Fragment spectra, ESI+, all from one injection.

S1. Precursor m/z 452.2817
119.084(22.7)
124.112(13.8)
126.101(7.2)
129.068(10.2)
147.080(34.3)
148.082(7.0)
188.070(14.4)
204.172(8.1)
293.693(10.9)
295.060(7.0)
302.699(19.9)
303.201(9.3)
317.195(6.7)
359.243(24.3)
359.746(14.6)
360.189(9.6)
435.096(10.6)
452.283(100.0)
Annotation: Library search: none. No formula scored well. By mass alone: 124.112 C8H14N+. Eluted at 7.0 min.

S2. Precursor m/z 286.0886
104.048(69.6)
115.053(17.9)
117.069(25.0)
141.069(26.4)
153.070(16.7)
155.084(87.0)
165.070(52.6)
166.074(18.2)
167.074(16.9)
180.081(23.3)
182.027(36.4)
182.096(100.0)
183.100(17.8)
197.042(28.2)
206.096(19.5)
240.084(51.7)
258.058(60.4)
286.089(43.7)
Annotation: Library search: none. Formula candidates: C16H16NO2S+, score 0.81. The first would be C16H15NO2S as [M+H]+. Assuming C16H16NO2S+: assigned ions: 258.058 C14H12NO2S+, 240.084 C15H14NS+, 197.042 C13H9S+, 182.027 C8H8NO2S+, 155.084 C12H11+, 153.070 C12H9+, 141.069 C11H9+, 117.069 C9H9+, 115.053 C9H7+, 104.048 C7H6N+. Neutral losses: C2H4 to 258.058, CH2O2 to 240.084. Eluted at 7.1 min.

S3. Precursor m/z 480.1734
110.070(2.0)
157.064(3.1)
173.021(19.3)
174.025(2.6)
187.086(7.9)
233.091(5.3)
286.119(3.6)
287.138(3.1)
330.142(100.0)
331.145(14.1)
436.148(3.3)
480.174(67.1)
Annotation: C23H27N3NaO7+; most likely C23H27N3O7 as [M+Na]+. No structure assigned. Class: Benzene and substituted derivatives. This ion alone may not settle the call. Eluted at 7.2 min.
Fragment ions: 187.086 C11H11N2O+; 480.174 precursor

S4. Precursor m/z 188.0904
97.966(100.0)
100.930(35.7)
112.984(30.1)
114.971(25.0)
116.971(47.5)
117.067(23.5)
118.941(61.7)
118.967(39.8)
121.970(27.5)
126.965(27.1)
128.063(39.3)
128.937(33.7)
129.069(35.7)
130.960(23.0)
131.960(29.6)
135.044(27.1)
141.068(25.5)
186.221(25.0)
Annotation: Tentative composition C8H14NO4+. This spectrum alone may not be enough to confirm it. Much of the strong signal is not assigned to this ion. Eluted at 7.4 min.

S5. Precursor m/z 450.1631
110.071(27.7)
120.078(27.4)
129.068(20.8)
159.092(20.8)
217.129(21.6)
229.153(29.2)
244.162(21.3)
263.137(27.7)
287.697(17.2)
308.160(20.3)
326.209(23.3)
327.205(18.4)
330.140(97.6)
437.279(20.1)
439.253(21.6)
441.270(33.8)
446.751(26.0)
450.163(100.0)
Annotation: Tentative composition C22H25N3NaO6+. This ion alone may not settle the call. Eluted at 7.6 min.

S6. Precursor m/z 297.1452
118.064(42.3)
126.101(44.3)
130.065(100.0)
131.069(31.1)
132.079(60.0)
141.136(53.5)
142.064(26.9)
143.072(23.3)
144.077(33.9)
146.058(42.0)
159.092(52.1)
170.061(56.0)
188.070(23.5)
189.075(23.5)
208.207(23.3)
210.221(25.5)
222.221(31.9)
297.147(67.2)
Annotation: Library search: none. No formula scored well. By mass alone: 141.136 C8H17N2+, 118.064 C8H8N+. Eluted at 7.9 min.

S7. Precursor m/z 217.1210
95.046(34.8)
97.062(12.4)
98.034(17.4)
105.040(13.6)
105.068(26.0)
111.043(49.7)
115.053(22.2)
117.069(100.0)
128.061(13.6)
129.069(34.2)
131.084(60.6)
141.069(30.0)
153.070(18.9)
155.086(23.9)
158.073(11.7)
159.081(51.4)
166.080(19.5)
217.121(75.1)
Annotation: Tentative composition C14H17O2+. Eluted at 8.3 min.
Fragment ions: 97.062 C6H9O+; 105.068 C8H9+; 111.043 C6H7O2+; 115.053 C9H7+; 117.069 C9H9+; 129.069 C10H9+ (C4H8O2 lost); 131.084 C10H11+ (C4H6O2 lost); 141.069 C11H9+ (C3H8O2 lost); 153.070 C12H9+ (C2H8O2 lost); 155.086 C12H11+ (C2H6O2 lost); 217.121 precursor

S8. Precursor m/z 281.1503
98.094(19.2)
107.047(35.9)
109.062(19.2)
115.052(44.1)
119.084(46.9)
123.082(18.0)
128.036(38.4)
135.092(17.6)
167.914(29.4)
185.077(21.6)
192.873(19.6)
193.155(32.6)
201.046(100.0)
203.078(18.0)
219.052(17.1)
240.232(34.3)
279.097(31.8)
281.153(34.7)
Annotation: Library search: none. No formula scored well. Neutral losses: C6H10O4 to 135.092. By mass alone: 98.094 C6H12N+. Eluted at 8.3 min.

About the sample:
Species: Photorhabdus
Instrument: impact
Preparation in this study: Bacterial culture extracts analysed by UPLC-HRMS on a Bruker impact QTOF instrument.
Study: Xenorhabdus Photorhabdus GoetheUni
Keywords: Xenorhabdus, Photorhabus
